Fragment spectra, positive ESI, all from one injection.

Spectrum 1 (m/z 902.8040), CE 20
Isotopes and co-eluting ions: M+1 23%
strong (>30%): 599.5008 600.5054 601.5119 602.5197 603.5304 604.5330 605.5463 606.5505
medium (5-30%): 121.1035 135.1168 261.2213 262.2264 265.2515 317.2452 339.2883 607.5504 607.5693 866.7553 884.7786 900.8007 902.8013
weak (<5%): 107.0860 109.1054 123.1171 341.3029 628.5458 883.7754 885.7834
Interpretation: Composition C57H106NO6+; not identified further. The selected precursor is its M+2 isotope peak. Elutes at 522 s.

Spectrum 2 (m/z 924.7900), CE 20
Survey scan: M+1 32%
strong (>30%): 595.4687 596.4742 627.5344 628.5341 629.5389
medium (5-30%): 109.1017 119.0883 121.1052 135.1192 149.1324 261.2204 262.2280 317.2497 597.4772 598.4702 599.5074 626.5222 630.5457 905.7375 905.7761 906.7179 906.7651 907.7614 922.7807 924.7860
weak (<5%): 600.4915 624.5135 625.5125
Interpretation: Tentative composition C59H104NO6+. The selected precursor is its M+2 isotope peak. Elutes at 487 s.

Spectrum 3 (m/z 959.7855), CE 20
strong (>30%): 116.1049 177.1281 [C12H17O+] 291.8106 460.2239 540.3904 666.5078 [C42H68NO5+] 889.6317
Interpretation: Tentative composition C61H103N2O6+. This ion alone may not settle the call. Elutes at 454 s.

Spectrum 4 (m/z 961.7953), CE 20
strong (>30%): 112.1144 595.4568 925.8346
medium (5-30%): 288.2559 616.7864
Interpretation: Composition C61H105N2O6+; not identified further. This ion alone may not settle the call. Much of the strong signal is not assigned to this ion. Elutes at 470 s.

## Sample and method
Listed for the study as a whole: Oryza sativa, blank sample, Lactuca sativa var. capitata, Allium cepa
Acquired on: Waters Xevo G2 Q-Tof
This injection: tissue: fruit storage parenchyma(fruit flesh); organism: Actinidia deliciosa
Data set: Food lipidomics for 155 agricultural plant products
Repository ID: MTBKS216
